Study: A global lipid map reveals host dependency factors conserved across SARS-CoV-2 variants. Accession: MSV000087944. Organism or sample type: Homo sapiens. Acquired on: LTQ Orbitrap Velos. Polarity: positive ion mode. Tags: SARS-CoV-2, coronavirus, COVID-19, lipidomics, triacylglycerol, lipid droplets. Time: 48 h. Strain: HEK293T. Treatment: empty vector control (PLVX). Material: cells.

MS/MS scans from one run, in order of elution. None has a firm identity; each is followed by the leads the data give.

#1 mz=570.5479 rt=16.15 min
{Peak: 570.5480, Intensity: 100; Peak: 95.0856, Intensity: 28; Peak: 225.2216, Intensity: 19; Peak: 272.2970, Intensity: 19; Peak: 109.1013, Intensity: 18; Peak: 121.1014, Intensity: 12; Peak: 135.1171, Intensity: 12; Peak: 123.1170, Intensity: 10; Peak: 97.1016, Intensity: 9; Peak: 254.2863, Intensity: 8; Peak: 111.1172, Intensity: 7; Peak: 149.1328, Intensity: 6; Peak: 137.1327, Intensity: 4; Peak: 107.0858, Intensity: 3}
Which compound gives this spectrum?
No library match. No confident formula. Fragments with one fitting formula: 149.1328 C11H17+, 137.1327 C10H17+, 135.1171 C10H15+, 123.1170 C9H15+, 121.1014 C9H13+, 111.1172 C8H15+, 109.1013 C8H13+, 107.0858 C8H11+, 97.1016 C7H13+, 95.0856 C7H11+.

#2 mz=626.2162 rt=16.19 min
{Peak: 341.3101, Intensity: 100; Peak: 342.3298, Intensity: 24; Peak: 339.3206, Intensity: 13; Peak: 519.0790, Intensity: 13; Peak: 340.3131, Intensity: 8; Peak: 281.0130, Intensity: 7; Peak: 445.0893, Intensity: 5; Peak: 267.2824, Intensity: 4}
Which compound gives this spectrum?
Likely siloxane background ion. This scan alone may not settle the call. Estimated probability 0.93.

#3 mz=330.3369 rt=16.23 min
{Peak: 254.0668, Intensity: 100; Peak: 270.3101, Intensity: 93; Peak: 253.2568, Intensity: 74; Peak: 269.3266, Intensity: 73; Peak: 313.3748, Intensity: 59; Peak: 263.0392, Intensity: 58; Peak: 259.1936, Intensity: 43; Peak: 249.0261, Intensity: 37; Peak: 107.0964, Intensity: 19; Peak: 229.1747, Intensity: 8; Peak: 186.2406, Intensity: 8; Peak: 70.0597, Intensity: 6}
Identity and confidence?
Tentative composition C20H44NO2+. Some main peaks are unassigned, so the spectrum may be mixed.

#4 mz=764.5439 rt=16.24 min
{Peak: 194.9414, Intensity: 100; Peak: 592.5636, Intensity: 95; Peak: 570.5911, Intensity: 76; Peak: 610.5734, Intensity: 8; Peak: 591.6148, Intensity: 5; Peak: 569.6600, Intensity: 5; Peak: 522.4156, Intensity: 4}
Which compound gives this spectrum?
Tentative composition C40H79NO10P+. This scan alone may not settle the call.

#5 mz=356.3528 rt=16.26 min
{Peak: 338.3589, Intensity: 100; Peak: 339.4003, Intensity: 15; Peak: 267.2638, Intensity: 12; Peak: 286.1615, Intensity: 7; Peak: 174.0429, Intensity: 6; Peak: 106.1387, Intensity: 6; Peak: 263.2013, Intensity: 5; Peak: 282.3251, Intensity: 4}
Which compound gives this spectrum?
Tentative composition C22H46NO2+. Some main peaks are unassigned, so the spectrum may be mixed.

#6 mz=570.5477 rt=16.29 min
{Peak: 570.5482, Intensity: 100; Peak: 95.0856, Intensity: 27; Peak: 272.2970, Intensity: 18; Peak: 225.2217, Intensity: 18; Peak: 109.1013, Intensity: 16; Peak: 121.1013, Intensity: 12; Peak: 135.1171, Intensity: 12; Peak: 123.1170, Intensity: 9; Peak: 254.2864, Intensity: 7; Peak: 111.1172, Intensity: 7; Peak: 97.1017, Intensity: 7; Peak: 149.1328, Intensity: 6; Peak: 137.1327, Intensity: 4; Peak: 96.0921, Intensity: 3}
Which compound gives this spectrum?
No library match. No confident formula. Fragments with one fitting formula: 149.1328 C11H17+, 137.1327 C10H17+, 135.1171 C10H15+, 123.1170 C9H15+, 121.1013 C9H13+, 111.1172 C8H15+, 109.1013 C8H13+, 97.1017 C7H13+, 95.0856 C7H11+.

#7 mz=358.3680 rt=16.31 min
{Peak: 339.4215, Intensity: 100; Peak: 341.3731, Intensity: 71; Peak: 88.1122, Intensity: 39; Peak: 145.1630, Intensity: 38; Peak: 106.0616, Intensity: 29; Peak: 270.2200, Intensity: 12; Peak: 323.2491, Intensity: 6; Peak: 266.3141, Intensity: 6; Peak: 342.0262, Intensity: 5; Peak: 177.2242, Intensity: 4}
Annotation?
Tentative composition C22H48NO2+. Some main peaks are unassigned, so the spectrum may be mixed.

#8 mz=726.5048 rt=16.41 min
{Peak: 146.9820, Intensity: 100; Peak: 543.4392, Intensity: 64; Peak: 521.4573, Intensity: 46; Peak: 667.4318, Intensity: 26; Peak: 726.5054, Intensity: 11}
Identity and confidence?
Likely formula C38H74NO8P ([M+Na]+, ion C38H74NNaO8P+). Estimated probability 0.87.
Annotated peaks: 726.5054 = C38H74NNaO8P+ (precursor) | 667.4318 = C35H65NaO8P+ (C3H9N lost) | 543.4392 = C33H60NaO4+ | 521.4573 = C33H61O4+ | 146.9820 = C2H5NaO4P+

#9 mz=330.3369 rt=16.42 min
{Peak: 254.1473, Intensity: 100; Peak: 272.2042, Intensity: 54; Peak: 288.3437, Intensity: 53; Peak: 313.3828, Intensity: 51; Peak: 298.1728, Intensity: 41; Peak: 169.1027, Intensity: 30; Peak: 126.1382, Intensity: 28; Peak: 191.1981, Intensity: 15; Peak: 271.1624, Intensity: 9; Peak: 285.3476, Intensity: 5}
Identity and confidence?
Tentative composition C20H44NO2+. Some main peaks are unassigned, so the spectrum may be mixed.

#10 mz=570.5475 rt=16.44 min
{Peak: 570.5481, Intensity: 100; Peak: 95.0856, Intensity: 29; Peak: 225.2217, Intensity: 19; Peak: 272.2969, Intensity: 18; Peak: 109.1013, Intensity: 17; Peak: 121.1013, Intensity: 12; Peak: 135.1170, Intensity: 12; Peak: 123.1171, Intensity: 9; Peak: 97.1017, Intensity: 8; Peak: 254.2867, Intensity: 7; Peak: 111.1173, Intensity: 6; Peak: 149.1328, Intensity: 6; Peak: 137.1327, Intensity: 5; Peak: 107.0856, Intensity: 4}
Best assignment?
Tentative composition C35H72NO4+. This scan alone may not settle the call. Estimated probability 0.60.
Annotated peaks: 570.5481 = C35H72NO4+ (precursor) | 225.2217 = C15H29O+ | 149.1328 = C11H17+ | 137.1327 = C10H17+ | 135.1170 = C10H15+ | 123.1171 = C9H15+ | 121.1013 = C9H13+ | 111.1173 = C8H15+ | 109.1013 = C8H13+ | 107.0856 = C8H11+ | 97.1017 = C7H13+ | 95.0856 = C7H11+

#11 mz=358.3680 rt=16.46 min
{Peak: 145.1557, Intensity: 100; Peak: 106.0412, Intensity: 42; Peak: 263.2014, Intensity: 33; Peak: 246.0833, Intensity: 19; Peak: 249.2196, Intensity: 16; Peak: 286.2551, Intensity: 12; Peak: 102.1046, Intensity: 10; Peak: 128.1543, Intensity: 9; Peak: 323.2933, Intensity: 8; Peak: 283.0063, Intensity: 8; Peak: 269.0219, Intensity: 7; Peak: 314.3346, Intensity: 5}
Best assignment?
Tentative composition C22H48NO2+.

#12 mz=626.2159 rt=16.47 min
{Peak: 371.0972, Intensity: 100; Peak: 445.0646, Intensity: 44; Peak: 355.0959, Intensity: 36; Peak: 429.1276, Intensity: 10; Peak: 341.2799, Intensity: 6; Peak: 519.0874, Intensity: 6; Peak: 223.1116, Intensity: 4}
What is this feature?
Likely siloxane background ion. This scan alone may not settle the call. Estimated probability 0.93.

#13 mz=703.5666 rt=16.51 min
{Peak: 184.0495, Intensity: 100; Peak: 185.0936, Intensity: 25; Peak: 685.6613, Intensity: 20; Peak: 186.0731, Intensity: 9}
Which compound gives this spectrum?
Tentative composition C47H75O4+. This scan alone may not settle the call. Some main peaks are unassigned, so the spectrum may be mixed.

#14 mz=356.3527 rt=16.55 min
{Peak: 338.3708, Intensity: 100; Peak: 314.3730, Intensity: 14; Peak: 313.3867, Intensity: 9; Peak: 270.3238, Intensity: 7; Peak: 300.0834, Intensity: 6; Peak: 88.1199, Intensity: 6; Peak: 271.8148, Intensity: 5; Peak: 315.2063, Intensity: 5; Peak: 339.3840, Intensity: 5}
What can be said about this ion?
The ion is C22H46NO2+. Some main peaks are unassigned, so the spectrum may be mixed.

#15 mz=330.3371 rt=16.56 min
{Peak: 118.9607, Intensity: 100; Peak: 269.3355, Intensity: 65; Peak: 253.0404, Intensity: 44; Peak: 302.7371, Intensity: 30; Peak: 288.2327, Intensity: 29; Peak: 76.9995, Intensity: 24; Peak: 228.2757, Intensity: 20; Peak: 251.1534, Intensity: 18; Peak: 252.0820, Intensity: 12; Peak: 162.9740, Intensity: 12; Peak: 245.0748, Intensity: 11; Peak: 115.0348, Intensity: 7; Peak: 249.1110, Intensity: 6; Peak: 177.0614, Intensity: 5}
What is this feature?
The ion is C20H44NO2+. Some main peaks are unassigned, so the spectrum may be mixed.

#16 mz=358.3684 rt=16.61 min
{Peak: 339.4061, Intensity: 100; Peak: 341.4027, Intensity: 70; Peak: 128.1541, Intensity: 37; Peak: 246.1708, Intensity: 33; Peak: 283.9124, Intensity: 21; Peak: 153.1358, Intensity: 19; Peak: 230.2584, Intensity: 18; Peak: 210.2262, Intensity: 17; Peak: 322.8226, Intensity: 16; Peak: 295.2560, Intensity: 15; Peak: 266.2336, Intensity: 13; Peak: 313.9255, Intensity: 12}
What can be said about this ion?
Tentative composition C22H48NO2+. Some main peaks are unassigned, so the spectrum may be mixed.

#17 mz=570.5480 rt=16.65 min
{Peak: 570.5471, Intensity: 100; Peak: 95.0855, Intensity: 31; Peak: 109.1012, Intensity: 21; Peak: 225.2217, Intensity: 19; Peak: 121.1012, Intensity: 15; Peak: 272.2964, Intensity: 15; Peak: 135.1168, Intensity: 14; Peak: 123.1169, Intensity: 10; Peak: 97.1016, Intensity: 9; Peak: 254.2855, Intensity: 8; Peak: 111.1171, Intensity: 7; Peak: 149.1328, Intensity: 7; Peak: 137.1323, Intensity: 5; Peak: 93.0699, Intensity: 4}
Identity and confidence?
Tentative composition C35H72NO4+. This scan alone may not settle the call. Estimated probability 0.58.
Annotated peaks: 570.5471 = C35H72NO4+ (precursor) | 254.2855 = C17H36N+ | 225.2217 = C15H29O+ | 149.1328 = C11H17+ | 137.1323 = C10H17+ | 135.1168 = C10H15+ | 123.1169 = C9H15+ | 121.1012 = C9H13+ | 111.1171 = C8H15+ | 109.1012 = C8H13+ | 97.1016 = C7H13+ | 95.0855 = C7H11+ | 93.0699 = C7H9+

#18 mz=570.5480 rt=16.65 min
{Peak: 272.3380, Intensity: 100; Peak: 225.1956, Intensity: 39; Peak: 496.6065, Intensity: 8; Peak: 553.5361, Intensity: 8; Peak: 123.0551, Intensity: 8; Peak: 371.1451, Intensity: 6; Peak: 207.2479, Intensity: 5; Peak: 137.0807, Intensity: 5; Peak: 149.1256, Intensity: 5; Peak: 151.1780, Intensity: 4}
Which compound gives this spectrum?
Tentative composition C35H72NO4+. This scan alone may not settle the call. Some main peaks are unassigned, so the spectrum may be mixed.

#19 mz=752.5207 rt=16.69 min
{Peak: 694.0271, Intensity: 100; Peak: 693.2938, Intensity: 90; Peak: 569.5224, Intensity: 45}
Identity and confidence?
Tentative composition C40H76NNaO8P+. Some main peaks are unassigned, so the spectrum may be mixed.

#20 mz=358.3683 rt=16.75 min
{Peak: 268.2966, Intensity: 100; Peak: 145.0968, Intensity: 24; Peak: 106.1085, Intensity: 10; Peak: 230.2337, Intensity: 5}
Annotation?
Tentative composition C22H48NO2+.

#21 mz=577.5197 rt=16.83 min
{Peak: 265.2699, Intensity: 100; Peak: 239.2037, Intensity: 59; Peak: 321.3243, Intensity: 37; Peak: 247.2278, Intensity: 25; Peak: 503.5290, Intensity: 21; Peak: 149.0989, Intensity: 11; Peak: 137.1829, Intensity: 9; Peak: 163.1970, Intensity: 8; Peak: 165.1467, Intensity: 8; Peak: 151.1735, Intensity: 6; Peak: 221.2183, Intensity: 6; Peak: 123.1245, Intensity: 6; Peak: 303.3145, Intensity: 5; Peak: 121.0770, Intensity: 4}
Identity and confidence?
The ion is C37H69O4+. This scan alone may not settle the call. Some main peaks are unassigned, so the spectrum may be mixed.

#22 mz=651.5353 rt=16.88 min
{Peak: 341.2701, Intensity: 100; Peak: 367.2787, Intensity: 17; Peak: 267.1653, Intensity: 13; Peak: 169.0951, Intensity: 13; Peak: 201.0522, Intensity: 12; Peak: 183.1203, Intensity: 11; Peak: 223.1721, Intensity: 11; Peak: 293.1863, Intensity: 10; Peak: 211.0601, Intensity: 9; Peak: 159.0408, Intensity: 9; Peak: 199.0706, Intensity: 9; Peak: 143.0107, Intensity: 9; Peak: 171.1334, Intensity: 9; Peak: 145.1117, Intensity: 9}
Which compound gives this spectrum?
Tentative composition C43H71O4+. This scan alone may not settle the call. Estimated probability 0.73.
Annotated peaks: 341.2701 = C20H37O4+

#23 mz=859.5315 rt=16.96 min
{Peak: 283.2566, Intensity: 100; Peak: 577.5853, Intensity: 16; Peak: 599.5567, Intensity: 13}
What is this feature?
The ion is C43H81NaO13P+. This scan alone may not settle the call.

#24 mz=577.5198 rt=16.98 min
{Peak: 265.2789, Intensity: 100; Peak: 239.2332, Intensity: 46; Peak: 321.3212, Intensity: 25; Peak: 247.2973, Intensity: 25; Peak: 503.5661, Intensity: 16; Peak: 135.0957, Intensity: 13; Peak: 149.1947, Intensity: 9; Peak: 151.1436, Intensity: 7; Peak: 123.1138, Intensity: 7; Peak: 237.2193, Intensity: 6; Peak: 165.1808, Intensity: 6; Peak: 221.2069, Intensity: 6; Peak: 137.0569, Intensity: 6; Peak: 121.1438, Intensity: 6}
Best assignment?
The ion is C37H69O4+. This scan alone may not settle the call. Some main peaks are unassigned, so the spectrum may be mixed.

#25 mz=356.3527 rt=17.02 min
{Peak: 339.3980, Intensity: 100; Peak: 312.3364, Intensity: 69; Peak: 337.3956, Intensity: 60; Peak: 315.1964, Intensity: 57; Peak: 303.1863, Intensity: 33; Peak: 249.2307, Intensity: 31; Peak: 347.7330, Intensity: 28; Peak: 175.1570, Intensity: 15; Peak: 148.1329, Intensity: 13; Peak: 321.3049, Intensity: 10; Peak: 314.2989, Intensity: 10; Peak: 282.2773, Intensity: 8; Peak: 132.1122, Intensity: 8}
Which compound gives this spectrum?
The ion is C22H46NO2+. Some main peaks are unassigned, so the spectrum may be mixed.

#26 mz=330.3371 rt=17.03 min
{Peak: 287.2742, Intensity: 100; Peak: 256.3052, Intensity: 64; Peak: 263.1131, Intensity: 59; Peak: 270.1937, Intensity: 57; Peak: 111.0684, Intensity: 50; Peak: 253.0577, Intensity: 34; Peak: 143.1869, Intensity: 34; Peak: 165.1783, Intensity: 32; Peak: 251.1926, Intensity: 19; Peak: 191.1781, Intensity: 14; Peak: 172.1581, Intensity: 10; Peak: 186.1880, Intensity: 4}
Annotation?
Tentative composition C20H44NO2+. Some main peaks are unassigned, so the spectrum may be mixed.

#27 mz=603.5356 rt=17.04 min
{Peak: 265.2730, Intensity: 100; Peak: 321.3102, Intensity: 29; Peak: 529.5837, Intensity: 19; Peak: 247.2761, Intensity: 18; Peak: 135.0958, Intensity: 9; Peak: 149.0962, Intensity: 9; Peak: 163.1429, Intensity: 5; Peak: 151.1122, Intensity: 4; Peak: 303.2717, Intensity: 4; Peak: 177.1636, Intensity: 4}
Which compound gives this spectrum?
The ion is C39H71O4+. This scan alone may not settle the call. Some main peaks are unassigned, so the spectrum may be mixed.

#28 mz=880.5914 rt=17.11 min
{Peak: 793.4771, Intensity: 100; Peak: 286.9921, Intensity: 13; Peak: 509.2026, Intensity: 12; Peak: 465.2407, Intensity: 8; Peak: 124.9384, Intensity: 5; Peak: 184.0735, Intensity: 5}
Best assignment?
Tentative composition C45H87NO13P+. This scan alone may not settle the call.

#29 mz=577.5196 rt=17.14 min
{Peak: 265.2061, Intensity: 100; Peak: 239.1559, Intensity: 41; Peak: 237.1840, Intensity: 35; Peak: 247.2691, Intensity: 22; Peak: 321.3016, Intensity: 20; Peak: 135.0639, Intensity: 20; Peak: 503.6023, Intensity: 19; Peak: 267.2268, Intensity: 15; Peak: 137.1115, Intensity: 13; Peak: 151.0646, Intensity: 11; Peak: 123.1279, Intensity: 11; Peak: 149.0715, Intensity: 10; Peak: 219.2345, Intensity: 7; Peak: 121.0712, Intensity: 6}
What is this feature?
Tentative composition C37H69O4+. This scan alone may not settle the call. Some main peaks are unassigned, so the spectrum may be mixed.
